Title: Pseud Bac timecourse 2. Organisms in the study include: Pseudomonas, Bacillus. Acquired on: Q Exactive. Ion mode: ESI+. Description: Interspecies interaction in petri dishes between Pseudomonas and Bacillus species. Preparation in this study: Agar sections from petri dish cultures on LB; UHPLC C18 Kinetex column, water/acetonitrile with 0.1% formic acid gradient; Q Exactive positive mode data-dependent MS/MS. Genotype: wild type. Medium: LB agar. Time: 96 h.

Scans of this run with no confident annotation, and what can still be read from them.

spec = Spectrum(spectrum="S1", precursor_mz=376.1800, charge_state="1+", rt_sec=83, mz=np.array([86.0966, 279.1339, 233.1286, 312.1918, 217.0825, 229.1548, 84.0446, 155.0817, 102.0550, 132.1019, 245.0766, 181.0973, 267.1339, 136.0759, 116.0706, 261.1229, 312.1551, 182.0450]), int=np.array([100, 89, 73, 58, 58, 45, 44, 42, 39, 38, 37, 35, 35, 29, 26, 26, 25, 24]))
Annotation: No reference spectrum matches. Formula: undetermined. By mass alone: 155.0817 C7H11N2O2+, 136.0759 C8H10NO+, 132.1019 C6H14NO2+, 116.0706 C5H10NO2+, 102.0550 C4H8NO2+, 86.0966 C5H12N+, 84.0446 C4H6NO+. Often a marker: 136.0759 (tyrosine immonium), 86.0966 (leucine or isoleucine immonium), 84.0446 (glutamate or glutamine fragment); isomers are possible.

spec = Spectrum(spectrum="S2", precursor_mz=472.2427, charge_state="1+", rt_sec=84, mz=np.array([208.1083, 454.2304, 229.1186, 102.0551, 183.1130, 181.0973, 211.1080, 180.1133, 209.0922, 84.0446, 338.1346, 83.0606, 355.1617, 133.0609, 118.0864, 247.1291, 169.0970, 472.2455]), int=np.array([100, 92, 88, 80, 65, 55, 48, 47, 44, 44, 31, 26, 25, 21, 18, 14, 10, 9]), ann=["C10H14N3O2+", "C20H32N5O7+", "C10H17N2O4+", "C4H8NO2+", "C9H15N2O2+", "C9H13N2O2+", "C10H15N2O3+", "C9H14N3O+", "C10H13N2O3+", "C4H6NO+", "C15H20N3O6+", "C4H7N2+", "C15H23N4O6+", "C4H9N2O3+", "C5H12NO2+", "C10H19N2O5+", "C8H13N2O2+", "C20H34N5O8+ (precursor)"])
Annotation: Ion C20H34N5O8+, likely [M+H]+ of C20H33N5O8; structure open.
Ranked candidates for C20H33N5O8 [M+H]+: 0.13 CC(C)C(NC(=O)C(CCC(=O)O)NC(=O)C1CCCN1C(=O)C(N)CCC(N)=O)C(=O)O (in silico); 0.03 CC(C)C(NC(=O)C(CCC(=O)O)NC(=O)C(CCC(N)=O)NC(=O)C1CCCN1)C(=O)O (in silico); 0.84 none of these

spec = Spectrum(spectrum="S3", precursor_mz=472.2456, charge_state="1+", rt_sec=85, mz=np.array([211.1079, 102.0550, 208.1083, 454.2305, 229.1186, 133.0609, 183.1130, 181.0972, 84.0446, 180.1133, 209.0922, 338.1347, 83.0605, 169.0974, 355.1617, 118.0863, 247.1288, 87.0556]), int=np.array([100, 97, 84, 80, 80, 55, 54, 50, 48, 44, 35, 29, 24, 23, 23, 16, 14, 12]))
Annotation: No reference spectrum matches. Formula candidates: C25H34N3O6+ (89% of fragment height); C22H38N3O6S+ (93% of fragment height). By mass alone: 169.0974 C8H13N2O2+, 118.0863 C5H12NO2+, 102.0550 C4H8NO2+, 87.0556 C3H7N2O+, 84.0446 C4H6NO+, 83.0605 C4H7N2+. Often a marker: 84.0446 (glutamate or glutamine fragment); isomers are possible.

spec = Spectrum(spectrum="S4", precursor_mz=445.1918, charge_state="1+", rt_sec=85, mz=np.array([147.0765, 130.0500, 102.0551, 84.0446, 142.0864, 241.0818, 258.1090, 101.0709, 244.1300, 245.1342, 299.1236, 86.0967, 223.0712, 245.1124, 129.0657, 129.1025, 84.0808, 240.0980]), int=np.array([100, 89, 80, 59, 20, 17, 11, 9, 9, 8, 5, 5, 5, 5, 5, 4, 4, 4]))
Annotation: Likely magnesium adduct ion: MgC16H36NO9Cl+.

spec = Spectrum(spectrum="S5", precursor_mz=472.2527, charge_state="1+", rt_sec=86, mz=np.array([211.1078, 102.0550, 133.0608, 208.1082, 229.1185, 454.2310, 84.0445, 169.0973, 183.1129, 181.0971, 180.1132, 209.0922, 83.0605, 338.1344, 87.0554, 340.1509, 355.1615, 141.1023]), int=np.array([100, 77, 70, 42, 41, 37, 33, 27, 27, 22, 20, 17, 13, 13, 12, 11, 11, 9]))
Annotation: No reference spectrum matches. Formula: undetermined. By mass alone: 169.0973 C8H13N2O2+, 141.1023 C7H13N2O+, 102.0550 C4H8NO2+, 87.0554 C3H7N2O+, 84.0445 C4H6NO+, 83.0605 C4H7N2+. Often a marker: 84.0445 (glutamate or glutamine fragment); isomers are possible.

spec = Spectrum(spectrum="S6", precursor_mz=376.1872, charge_state="1+", rt_sec=86, mz=np.array([233.1287, 261.1234, 136.0758, 116.0707, 279.1338, 376.1880, 312.1918]), int=np.array([100, 40, 30, 29, 11, 5, 3]), ann=["C13H17N2O2+", "C14H17N2O3+", "C8H10NO+", "C5H10NO2+", "C14H19N2O4+", "C19H26N3O5+ (precursor)", ""])
Annotation: [M+H]+ of C19H25N3O5; probably Pro-Tyr-Pro, O=C(NC(Cc1ccc(O)cc1)C(=O)N1CCCC1C(=O)O)C1CCCN1 or a near isomer.
Ranked candidates for C19H25N3O5 [M+H]+: 0.73 Pro-Tyr-Pro, O=C(NC(Cc1ccc(O)cc1)C(=O)N1CCCC1C(=O)O)C1CCCN1; 0.27 none of these

spec = Spectrum(spectrum="S7", precursor_mz=575.2823, charge_state="1+", rt_sec=89, mz=np.array([217.1340, 120.0809, 428.2143, 331.1614, 575.2825, 245.1286, 226.1192, 115.0866, 216.0979, 217.0828, 198.1239, 98.0601, 126.0551, 314.1347, 313.1499, 101.0711, 323.1718, 234.1092]), int=np.array([100, 87, 76, 67, 66, 64, 46, 21, 20, 18, 14, 14, 13, 12, 10, 10, 9, 9]), ann=["C13H17N2O+", "C8H10N+", "C18H30N5O7+", "C13H23N4O6+", "C27H39N6O8+ (precursor)", "C14H17N2O2+", "C10H16N3O3+", "C5H11N2O+", "C8H14N3O4+", "", "C9H16N3O2+", "C5H8NO+", "C6H8NO2+", "C13H20N3O6+", "C13H21N4O5+", "C4H9N2O+", "", "C8H16N3O5+"])
Annotation: [M+H]+ of C27H38N6O8; probably NC(=O)CCC(NC(=O)C1CCCN1C(=O)C1CCCN1C(=O)C(N)Cc1ccccc1)C(=O)NC(CO)C(=O)O or a near isomer.
Ranked candidates for C27H38N6O8 [M+H]+: 0.78 NC(=O)CCC(NC(=O)C1CCCN1C(=O)C1CCCN1C(=O)C(N)Cc1ccccc1)C(=O)NC(CO)C(=O)O; 0.22 none of these

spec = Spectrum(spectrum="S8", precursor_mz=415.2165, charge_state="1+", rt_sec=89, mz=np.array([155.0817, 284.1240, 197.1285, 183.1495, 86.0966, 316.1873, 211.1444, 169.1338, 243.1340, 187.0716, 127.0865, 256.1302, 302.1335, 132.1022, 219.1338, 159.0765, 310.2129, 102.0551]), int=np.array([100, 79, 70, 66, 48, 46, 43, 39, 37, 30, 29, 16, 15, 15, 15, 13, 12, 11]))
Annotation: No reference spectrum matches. Formula: undetermined. By mass alone: 169.1338 C9H17N2O+, 159.0765 C6H11N2O3+, 155.0817 C7H11N2O2+, 132.1022 C6H14NO2+, 102.0551 C4H8NO2+, 86.0966 C5H12N+. Often a marker: 86.0966 (leucine or isoleucine immonium); isomers are possible.

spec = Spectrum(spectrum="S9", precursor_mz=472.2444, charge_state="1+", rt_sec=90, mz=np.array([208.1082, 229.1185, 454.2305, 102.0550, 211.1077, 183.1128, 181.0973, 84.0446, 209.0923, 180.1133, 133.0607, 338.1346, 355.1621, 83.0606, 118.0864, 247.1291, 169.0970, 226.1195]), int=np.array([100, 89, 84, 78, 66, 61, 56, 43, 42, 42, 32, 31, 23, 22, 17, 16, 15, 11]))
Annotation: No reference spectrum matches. Formula: undetermined. By mass alone: 118.0864 C5H12NO2+, 102.0550 C4H8NO2+, 84.0446 C4H6NO+, 83.0606 C4H7N2+. Often a marker: 84.0446 (glutamate or glutamine fragment); isomers are possible.

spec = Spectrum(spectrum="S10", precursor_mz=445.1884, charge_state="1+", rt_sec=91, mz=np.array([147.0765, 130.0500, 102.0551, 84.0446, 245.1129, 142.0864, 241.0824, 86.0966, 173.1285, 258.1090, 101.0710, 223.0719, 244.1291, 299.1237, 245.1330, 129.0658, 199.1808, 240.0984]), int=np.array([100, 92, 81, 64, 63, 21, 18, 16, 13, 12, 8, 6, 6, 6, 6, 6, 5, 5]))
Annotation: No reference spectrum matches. Formula: undetermined. By mass alone: 147.0765 C5H11N2O3+, 142.0864 C7H12NO2+, 130.0500 C5H8NO3+, 129.0658 C5H9N2O2+, 102.0551 C4H8NO2+, 101.0710 C4H9N2O+, 86.0966 C5H12N+, 84.0446 C4H6NO+. Often a marker: 86.0966 (leucine or isoleucine immonium), 84.0446 (glutamate or glutamine fragment); isomers are possible.

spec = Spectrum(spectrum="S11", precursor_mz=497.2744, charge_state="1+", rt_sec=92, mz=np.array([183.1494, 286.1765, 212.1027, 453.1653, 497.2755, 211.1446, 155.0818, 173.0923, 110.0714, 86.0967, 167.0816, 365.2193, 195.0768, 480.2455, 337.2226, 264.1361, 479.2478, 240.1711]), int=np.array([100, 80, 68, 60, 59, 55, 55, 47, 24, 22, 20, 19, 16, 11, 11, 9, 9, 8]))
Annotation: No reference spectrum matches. Formula candidates: C27H37N4O5+ (86% of fragment height). By mass alone: 173.0923 C7H13N2O3+, 167.0816 C8H11N2O2+, 155.0818 C7H11N2O2+, 86.0967 C5H12N+. Often a marker: 86.0967 (leucine or isoleucine immonium); isomers are possible.

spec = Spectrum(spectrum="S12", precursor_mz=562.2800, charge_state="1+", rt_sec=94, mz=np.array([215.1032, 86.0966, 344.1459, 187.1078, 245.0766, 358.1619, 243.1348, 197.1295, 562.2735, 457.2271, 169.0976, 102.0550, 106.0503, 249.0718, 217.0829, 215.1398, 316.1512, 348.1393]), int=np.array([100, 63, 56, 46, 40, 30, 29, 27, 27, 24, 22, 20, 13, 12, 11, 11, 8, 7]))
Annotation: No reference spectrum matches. Formula: undetermined. By mass alone: 106.0503 C3H8NO3+, 102.0550 C4H8NO2+, 86.0966 C5H12N+. Often a marker: 86.0966 (leucine or isoleucine immonium); isomers are possible.

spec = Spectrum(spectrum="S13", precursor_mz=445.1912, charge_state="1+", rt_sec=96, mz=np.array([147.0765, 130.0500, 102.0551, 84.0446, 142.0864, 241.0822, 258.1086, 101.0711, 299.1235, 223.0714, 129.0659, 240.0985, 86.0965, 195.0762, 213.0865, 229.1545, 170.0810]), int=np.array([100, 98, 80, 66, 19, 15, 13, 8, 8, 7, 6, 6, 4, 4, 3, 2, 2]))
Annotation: Likely magnesium adduct ion: MgC16H36NO9Cl+.

spec = Spectrum(spectrum="S14", precursor_mz=497.2721, charge_state="1+", rt_sec=101, mz=np.array([230.1138, 155.0816, 127.0867, 213.0871, 133.0608, 86.0966, 497.2727, 240.1706, 268.1656]), int=np.array([100, 25, 19, 12, 8, 6, 3, 3, 3]), ann=["C9H16N3O4+", "C7H11N2O2+", "C6H11N2O+", "C9H13N2O4+", "C4H9N2O3+", "C5H12N+", "C22H37N6O7+ (precursor)", "", ""])
Annotation: [M+H]+ of C22H36N6O7; a weak lead is CCC(C)C(NC(=O)C1CCCN1C(=O)CN)C(=O)N1CCCC1C(=O)NC(CC(N)=O)C(=O)O or something close to it.
Ranked candidates for C22H36N6O7 [M+H]+: 0.30 CCC(C)C(NC(=O)C1CCCN1C(=O)CN)C(=O)N1CCCC1C(=O)NC(CC(N)=O)C(=O)O; 0.10 CC(C)CC(NC(=O)C1CCCN1C(=O)CN)C(=O)N1CCCC1C(=O)NC(CC(N)=O)C(=O)O (in silico); 0.60 none of these

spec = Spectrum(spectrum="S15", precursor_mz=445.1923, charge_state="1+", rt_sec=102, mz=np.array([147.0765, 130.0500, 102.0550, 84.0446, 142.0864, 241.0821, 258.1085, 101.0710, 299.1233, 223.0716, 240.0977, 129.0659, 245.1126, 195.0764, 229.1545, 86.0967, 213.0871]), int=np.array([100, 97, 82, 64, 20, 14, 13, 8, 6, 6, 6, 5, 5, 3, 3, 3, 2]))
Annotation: Likely magnesium adduct ion: MgC16H36NO9Cl+.
